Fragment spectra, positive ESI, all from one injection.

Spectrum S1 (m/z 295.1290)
295.130 983 C14H19N2O5+ (precursor)
293.164 153
293.114 218
285.125 98
278.100 141 C14H16NO5+ loss of NH3
265.163 105
247.155 82
233.104 83
232.097 164 C13H14NO3+ loss of CH5NO2
219.162 79
202.083 147
187.103 253
182.088 79
166.086 999 C9H12NO2+
165.090 68 C10H13O2+
153.063 69
130.049 70 C5H8NO3+
120.081 464 C8H10N+
Result: Tentatively Glutamylphenylalanine, NC(CCC(=O)NC(Cc1ccccc1)C(=O)O)C(=O)O (C14H18N2O5, [M+H]+). Class: Carboxylic acids and derivatives. tR 1.5 min.
Candidates for C14H18N2O5 [M+H]+, with the chance of each: Glutamylphenylalanine, NC(CCC(=O)NC(Cc1ccccc1)C(=O)O)C(=O)O 56%; not listed 44%

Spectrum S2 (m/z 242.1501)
242.150 405 C11H20N3O3+ (precursor)
235.124 129
232.150 71
231.113 66
226.121 234
225.122 999 C11H17N2O3+ loss of NH3
217.131 90
198.137 114
197.128 428 C10H17N2O2+ loss of CH3NO
188.153 75
187.066 65
175.120 104
169.113 88
166.092 99
147.116 70
141.061 66
129.106 88
129.067 194 C5H9N2O2+
Result: Ion formula probably C11H20N3O3+. A better scan would help confirm this. tR 1.5 min.

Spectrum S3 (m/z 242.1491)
242.149 318 C11H20N3O3+ (precursor)
227.133 54
227.106 87
226.157 49
226.126 125
225.122 999 C11H17N2O3+ loss of NH3
225.055 56
223.106 54
215.096 49
209.124 55
198.134 111
197.127 328 C10H17N2O2+ loss of CH3NO
175.111 50
147.109 113
147.057 70 C8H7N2O+ loss of C3H13NO2
130.040 58 C7H4N3+
129.057 75
112.069 54
Result: Ion formula probably C11H20N3O3+. A better scan would help confirm this. tR 1.5 min.

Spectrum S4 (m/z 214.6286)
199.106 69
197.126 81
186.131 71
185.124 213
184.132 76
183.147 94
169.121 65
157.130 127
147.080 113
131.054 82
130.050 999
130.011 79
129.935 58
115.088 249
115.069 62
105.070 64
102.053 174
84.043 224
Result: No confident formula. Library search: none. tR 1.7 min.

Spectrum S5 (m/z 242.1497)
242.149 356 C11H20N3O3+ (precursor)
226.124 98
225.122 999 C11H17N2O3+ loss of NH3
198.133 47
197.128 326 C10H17N2O2+ loss of CH3NO
Result: Likely CC(C)CC1NC(=O)C(CCC(N)=O)NC1=O or a close isomer (C11H19N3O3, [M+H]+). Class: Carboxylic acids and derivatives. tR 1.7 min.
Candidates for C11H19N3O3 [M+H]+, with the chance of each: CC(C)CC1NC(=O)C(CCC(N)=O)NC1=O 71%; not listed 29%

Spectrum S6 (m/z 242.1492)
242.149 368 C11H20N3O3+ (precursor)
226.127 95
225.123 999 C11H17N2O3+ loss of NH3
198.128 46
197.128 444 C10H17N2O2+ loss of CH3NO
169.133 42 C9H17N2O+ loss of C2H3NO2
129.067 69 C5H9N2O2+
Result: Likely CC(C)CC1NC(=O)C(CCC(N)=O)NC1=O or a close isomer (C11H19N3O3, [M+H]+). Class: Carboxylic acids and derivatives. tR 1.7 min.
Candidates for C11H19N3O3 [M+H]+, with the chance of each: CC(C)CC1NC(=O)C(CCC(N)=O)NC1=O 71%; not listed 29%

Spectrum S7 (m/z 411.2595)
411.256 65 C20H35N4O5+ (precursor)
244.128 917 C10H18N3O4+
227.104 49 C10H15N2O4+
214.125 139
213.122 999 C10H17N2O3+
199.142 41 C10H19N2O2+
147.076 59 C5H11N2O3+
Result: Likely CC(C)C(N)C(=O)NC(C(=O)N1CCCC1C(=O)N1CCCC1C(=O)O)C(C)C or a close isomer (C20H34N4O5, [M+H]+). Class: Polypeptides. tR 1.7 min.
Candidates for C20H34N4O5 [M+H]+, with the chance of each: CC(C)C(N)C(=O)NC(C(=O)N1CCCC1C(=O)N1CCCC1C(=O)O)C(C)C 74%; not listed 26%

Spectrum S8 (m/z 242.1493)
242.149 371 C11H20N3O3+ (precursor)
226.126 133
225.123 999 C11H17N2O3+ loss of NH3
215.137 67 C10H19N2O3+ loss of HCN
198.132 44
197.127 377 C10H17N2O2+ loss of CH3NO
147.078 57 C5H11N2O3+ loss of C6H9N
86.096 51 C5H12N+
Result: Likely CC(C)CC1NC(=O)C(CCC(N)=O)NC1=O or a close isomer (C11H19N3O3, [M+H]+). Class: Carboxylic acids and derivatives. tR 1.8 min.
Candidates for C11H19N3O3 [M+H]+, with the chance of each: CC(C)CC1NC(=O)C(CCC(N)=O)NC1=O 70%; not listed 30%

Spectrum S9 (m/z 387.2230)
387.226 195 C17H31N4O6+ (precursor)
385.237 62
272.159 243 C12H22N3O4+
270.185 184
244.134 75 C15H18NO2+
233.153 202 C15H21O2+
230.160 157
229.155 999 C11H21N2O3+
215.141 154
187.146 91
187.106 489 C8H15N2O3+
173.128 74 C8H17N2O2+
173.092 273 C7H13N2O3+
171.116 58 C13H15+
129.102 104 C6H13N2O+
116.071 72 C5H10NO2+
110.072 130 C5H8N3+
86.097 111 C5H12N+
Result: Likely formula C17H30N4O6 ([M+H]+, ion C17H31N4O6+). tR 1.9 min.

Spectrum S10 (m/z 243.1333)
243.134 999 C11H19N2O4+ (precursor)
225.126 42 C11H17N2O3+ loss of H2O
217.112 24
215.118 21
211.109 24 C10H15N2O3+ loss of CH4O
198.130 123
197.128 468 C10H17N2O2+ loss of CH2O2
196.092 23
132.101 297 C6H14NO2+
129.023 19
120.085 22
113.063 19
96.042 30
86.104 25
84.044 23 C4H6NO+
Result: [M+H]+ of C11H18N2O4; a weak lead is Pyroglutamylleucine, CC(C)CC(NC(=O)C1CCC(=O)N1)C(=O)O or something close to it. Class: Carboxylic acids and derivatives. A better scan would help confirm this. tR 2.4 min.
Candidates for C11H18N2O4 [M+H]+, with the chance of each: Pyroglutamylleucine, CC(C)CC(NC(=O)C1CCC(=O)N1)C(=O)O 50%; PyroglutamylIsoleucine, CCC(C)C(NC(=O)C1CCC(=O)N1)C(=O)O 13%; 2-[(5-oxopyrrolidine-2-carbonyl)amino]hexanoic acid, CCCCC(NC(=O)C1CCC(=O)N1)C(=O)O 3%; not listed 34%

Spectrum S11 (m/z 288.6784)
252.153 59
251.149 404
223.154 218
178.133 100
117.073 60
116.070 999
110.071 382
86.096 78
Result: By mass alone: 86.096 C5H12N+. No confident formula. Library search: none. tR 2.6 min.

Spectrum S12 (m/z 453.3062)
453.307 999 C23H41N4O5+ (precursor)
435.290 41
341.232 49
340.216 258
289.125 43
253.119 46 C12H17N2O4+
245.114 44 C10H17N2O5+
239.177 137
229.154 151 C11H21N2O3+
217.136 64
215.138 308 C10H19N2O3+
211.182 167 C12H23N2O+
195.150 91 C11H19N2O+
154.160 55 C10H20N+
148.059 52
129.097 49
116.068 69
86.096 40 C5H12N+
Result: Ion formula probably C23H41N4O5+. A better scan would help confirm this. tR 3.2 min.

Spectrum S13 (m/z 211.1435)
211.142 999 C11H19N2O2+ (precursor)
183.150 144 C10H19N2O+ loss of CO
169.097 76 C8H13N2O2+ loss of C3H6
149.065 47
138.107 49
125.975 80
98.046 74
Result: Likely formula C11H18N2O2 ([M+H]+, ion C11H19N2O2+). Class: Carboxylic acids and derivatives. tR 3.7 min.
Candidates for C11H18N2O2 [M+H]+, with the chance of each: Cyclo(proline-leucine), CC(C)CC1NC(=O)C2CCCN2C1=O 14%; not listed 86%

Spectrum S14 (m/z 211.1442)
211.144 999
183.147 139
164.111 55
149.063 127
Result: Ion formula probably C11H19N2O2+. tR 3.8 min.

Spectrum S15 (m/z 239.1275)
228.094 68
164.082 194
163.075 999 C10H11O2+ loss of C3H8O2
163.025 53
162.977 53
105.026 154
Result: Likely formula C13H18O4 ([M+H]+, ion C13H19O4+). Class: Benzene and substituted derivatives. A better scan would help confirm this. tR 4.1 min.
Candidates for C13H18O4 [M+H]+, with the chance of each: 1-(2-hydroxypropoxy)propan-2-yl benzoate, CC(O)COCC(C)OC(=O)c1ccccc1 30%; 3-(3-hydroxypropoxy)propyl benzoate, O=C(OCCCOCCCO)c1ccccc1 11%; 2-(2-hydroxypropoxy)propyl benzoate, CC(O)COC(C)COC(=O)c1ccccc1 5%; 1-(1-hydroxypropan-2-yloxy)propan-2-yl benzoate, CC(CO)OCC(C)OC(=O)c1ccccc1 5%; 2-(1-hydroxypropan-2-yloxy)propyl benzoate, CC(CO)OC(C)COC(=O)c1ccccc1 3%; not listed 46%

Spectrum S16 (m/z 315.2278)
315.227 503 C16H31N2O4+ (precursor)
297.218 207 C16H29N2O3+ loss of H2O
273.207 70 C15H29O4+ loss of CH2N2
273.142 104
267.117 40
263.138 52
201.120 41
188.041 43
176.108 130
175.107 999 C7H15N2O3+
160.047 40
158.070 41
129.100 139
121.029 41 C7H5O2+
116.037 51
115.088 41 C5H11N2O+
114.947 58
112.075 374 C6H10NO+
Result: Likely formula C16H30N2O4 ([M+H]+, ion C16H31N2O4+). Class: Carboxylic acids and derivatives. A better scan would help confirm this. tR 4.1 min.
Candidates for C16H30N2O4 [M+H]+, with the chance of each: CCCCCCCCC(=O)NC(CCCNC(C)=O)C(=O)O (in silico) 6%; CCCCCCCCC(=O)NCCCC(NC(C)=O)C(=O)O (in silico) 4%; not listed 90%

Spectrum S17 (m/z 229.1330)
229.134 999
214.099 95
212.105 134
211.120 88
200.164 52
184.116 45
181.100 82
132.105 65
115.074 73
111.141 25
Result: Ion formula C14H17N2O+; adduct and structure open. A better scan would help confirm this. tR 4.1 min.

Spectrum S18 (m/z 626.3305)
626.339 492
624.038 174
623.037 183
512.266 204
511.264 937
398.183 184 C20H24N5O4+
327.208 137
326.212 744
301.131 808
282.133 214
273.134 553
231.161 132
230.159 706 C9H20N5O2+
230.113 132
229.154 999 C11H21N2O3+
211.142 509
183.147 283
116.069 187
Result: Likely formula C31H43N7O7 ([M+H]+, ion C31H44N7O7+). A better scan would help confirm this. tR 4.2 min.

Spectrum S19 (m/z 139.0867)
139.086 999 C7H11N2O+ (precursor)
121.076 162 C7H9N2+ loss of H2O
109.070 133
96.068 89
Result: Likely formula C7H10N2O ([M+H]+, ion C7H11N2O+). tR 4.2 min.
Candidates for C7H10N2O [M+H]+, with the chance of each: 5,6-diaminobicyclo[2.2.1]hepta-2,4-dien-1-ol, NC1=C2C=CC(O)(C2)C1N 27%; 2-methyl-4,5,6,6a-tetrahydrocyclopenta[d]imidazol-5-ol, CC1=NC2CC(O)CC2=N1 3%; 3-(3,4-dihydropyridazin-6-yl)propanal, O=CCCC1=CCCN=N1 3%; not listed 67%

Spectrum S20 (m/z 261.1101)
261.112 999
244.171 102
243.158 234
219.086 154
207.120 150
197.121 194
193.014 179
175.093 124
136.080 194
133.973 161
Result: Ion formula probably C15H17O4+. A better scan would help confirm this. Much of the strong signal is not assigned to this ion. tR 4.2 min.

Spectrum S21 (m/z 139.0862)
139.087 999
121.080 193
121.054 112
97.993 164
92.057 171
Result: Ion formula C7H11N2O+; adduct and structure open. A better scan would help confirm this. tR 4.2 min.

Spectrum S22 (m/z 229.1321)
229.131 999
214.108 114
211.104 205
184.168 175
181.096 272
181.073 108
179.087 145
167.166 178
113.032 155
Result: Ion formula probably C14H17N2O+. A better scan would help confirm this. tR 4.3 min.

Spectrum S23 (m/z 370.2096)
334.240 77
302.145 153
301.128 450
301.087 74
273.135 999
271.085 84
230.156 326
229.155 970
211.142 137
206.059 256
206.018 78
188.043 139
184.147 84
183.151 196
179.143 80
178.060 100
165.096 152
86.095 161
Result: Neutral losses: C5H8 to 302.145. By mass alone: 86.095 C5H12N+. No confident formula. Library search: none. tR 4.6 min.

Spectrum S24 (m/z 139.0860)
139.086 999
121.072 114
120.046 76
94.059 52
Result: Ion formula probably C7H11N2O+. tR 4.8 min.

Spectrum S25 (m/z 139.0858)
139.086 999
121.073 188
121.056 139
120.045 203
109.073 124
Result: Ion formula probably C7H11N2O+. tR 5.4 min.

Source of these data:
Organism: Staphylococcus epidermidis
Acquired on: maXis
Study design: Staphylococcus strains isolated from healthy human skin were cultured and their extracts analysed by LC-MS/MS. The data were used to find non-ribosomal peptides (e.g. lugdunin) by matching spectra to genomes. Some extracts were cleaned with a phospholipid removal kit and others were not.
Extract: methanol
Setting: healthy human skin isolate
Material: bacterial culture supernatant extract
Medium: Tryptic Soy Broth
Dataset: Staphylococcus healthy skin isolates
Accession: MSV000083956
